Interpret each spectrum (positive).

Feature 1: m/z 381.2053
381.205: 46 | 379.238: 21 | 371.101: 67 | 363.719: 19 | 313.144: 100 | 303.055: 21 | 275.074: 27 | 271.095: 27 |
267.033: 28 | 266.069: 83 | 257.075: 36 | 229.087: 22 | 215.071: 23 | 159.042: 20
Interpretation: Best ion formula, uncertain: C22H30NaO4+. A better scan would help confirm this. Some main peaks are unassigned, so the spectrum may be mixed. RT 6.7 min.

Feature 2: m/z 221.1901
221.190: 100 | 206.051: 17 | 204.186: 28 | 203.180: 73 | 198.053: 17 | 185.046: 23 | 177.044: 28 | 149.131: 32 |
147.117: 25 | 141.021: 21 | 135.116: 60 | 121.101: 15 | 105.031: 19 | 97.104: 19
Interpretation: The ion is C15H25O+. RT 6.8 min.

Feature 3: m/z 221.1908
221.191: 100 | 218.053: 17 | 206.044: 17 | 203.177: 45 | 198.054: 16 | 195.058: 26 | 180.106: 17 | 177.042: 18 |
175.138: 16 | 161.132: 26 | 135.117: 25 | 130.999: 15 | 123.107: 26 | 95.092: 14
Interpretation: Best ion formula, uncertain: C15H25O+. Some main peaks are unassigned, so the spectrum may be mixed. RT 6.8 min.

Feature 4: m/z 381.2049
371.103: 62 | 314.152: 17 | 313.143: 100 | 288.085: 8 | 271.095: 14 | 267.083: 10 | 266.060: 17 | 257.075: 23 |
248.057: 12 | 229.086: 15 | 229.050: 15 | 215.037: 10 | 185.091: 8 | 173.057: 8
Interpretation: Best ion formula, uncertain: C22H30NaO4+. A better scan would help confirm this. RT 6.8 min.

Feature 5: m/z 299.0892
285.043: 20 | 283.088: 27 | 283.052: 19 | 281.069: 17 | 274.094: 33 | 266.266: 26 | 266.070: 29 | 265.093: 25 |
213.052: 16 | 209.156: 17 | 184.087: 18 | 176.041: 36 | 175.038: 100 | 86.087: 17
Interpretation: Best ion formula, uncertain: C15H16NaO5+. Some main peaks are unassigned, so the spectrum may be mixed. RT 6.8 min.

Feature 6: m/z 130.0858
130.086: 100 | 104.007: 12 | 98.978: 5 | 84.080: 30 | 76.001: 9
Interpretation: C6H12NO2+; most likely C6H11NO2 as [M+H]+. No structure assigned. RT 6.8 min.
Assigned peaks: 130.086 = C6H12NO2+ precursor | 84.080 = C5H10N+ loss of CH2O2
Possible structures for C6H11NO2 [M+H]+ (probability): Pipecolic acid, O=C(O)C1CCCCN1: 0.13 | none of these: 0.87

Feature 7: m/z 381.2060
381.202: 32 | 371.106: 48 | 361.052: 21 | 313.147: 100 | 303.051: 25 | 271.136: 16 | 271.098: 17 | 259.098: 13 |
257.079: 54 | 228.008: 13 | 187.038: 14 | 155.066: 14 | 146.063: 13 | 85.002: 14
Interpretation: Best ion formula, uncertain: C22H30NaO4+. A better scan would help confirm this. Some main peaks are unassigned, so the spectrum may be mixed. RT 6.8 min.

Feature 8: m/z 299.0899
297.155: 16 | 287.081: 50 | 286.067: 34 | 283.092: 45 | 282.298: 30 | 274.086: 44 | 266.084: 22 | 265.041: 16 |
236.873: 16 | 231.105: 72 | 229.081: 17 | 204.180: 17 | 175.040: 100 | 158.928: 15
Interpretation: Best ion formula, uncertain: C15H16NaO5+. A better scan would help confirm this. Some main peaks are unassigned, so the spectrum may be mixed. RT 6.8 min.

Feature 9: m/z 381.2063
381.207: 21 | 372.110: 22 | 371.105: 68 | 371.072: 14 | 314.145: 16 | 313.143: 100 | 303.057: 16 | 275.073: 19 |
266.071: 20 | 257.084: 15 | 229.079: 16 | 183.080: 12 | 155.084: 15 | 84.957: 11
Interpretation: Best ion formula, uncertain: C24H29O4+. Some main peaks are unassigned, so the spectrum may be mixed. RT 6.9 min.

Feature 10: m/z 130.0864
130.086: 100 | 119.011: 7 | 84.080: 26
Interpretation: The ion is C6H12NO2+. A better scan would help confirm this. RT 6.9 min.

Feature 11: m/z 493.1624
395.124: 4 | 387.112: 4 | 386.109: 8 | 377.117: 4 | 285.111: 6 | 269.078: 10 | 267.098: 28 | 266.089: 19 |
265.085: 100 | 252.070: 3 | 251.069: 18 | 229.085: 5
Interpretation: C29H26NaO6+; most likely C29H26O6 as [M+Na]+. No structure assigned. RT 6.9 min.
Assigned peaks: 395.124 = C24H20NaO4+ loss of C5H6O2 | 269.078 = C14H14NaO4+ | 267.098 = C15H16NaO3+ | 265.085 = C15H14NaO3+ | 229.085 = C14H13O3+

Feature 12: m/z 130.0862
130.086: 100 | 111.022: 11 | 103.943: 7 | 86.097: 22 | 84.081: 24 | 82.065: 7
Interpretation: C6H12NO2+; most likely C6H11NO2 as [M+H]+. No structure assigned. RT 6.9 min.
Assigned peaks: 130.086 = C6H12NO2+ precursor | 86.097 = C5H12N+ loss of CO2 | 84.081 = C5H10N+ loss of CH2O2 | 82.065 = C5H8N+ loss of CH4O2
Possible structures for C6H11NO2 [M+H]+ (probability): N-Methyl-L-proline, CN1CCCC1C(=O)O: 0.18 | (1-methylpyrrolidin-2-yl) formate, CN1CCCC1OC=O: 0.04 | none of these: 0.78

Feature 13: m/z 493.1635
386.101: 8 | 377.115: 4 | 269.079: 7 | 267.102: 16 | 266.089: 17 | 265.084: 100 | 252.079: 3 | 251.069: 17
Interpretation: C29H26NaO6+; most likely C29H26O6 as [M+Na]+. No structure assigned. Class: Coumarins and derivatives. RT 6.9 min.
Assigned peaks: 377.115 = C24H18NaO3+ | 269.079 = C14H14NaO4+ | 267.102 = C17H15O3+ | 265.084 = C15H14NaO3+ | 251.069 = C14H12NaO3+

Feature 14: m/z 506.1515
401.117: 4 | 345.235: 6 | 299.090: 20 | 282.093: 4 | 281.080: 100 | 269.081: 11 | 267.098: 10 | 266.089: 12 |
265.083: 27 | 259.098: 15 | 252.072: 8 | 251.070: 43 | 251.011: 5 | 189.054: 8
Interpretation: Unassigned. RT 6.9 min.

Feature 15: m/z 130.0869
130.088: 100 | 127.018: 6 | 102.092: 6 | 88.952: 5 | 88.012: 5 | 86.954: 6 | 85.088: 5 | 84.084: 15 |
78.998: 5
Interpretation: The ion is C6H12NO2+. A better scan would help confirm this. RT 6.9 min.

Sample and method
Instrument: maXis 4G
This injection: method: maXis 4G LC-MS; run type: blank
Dataset: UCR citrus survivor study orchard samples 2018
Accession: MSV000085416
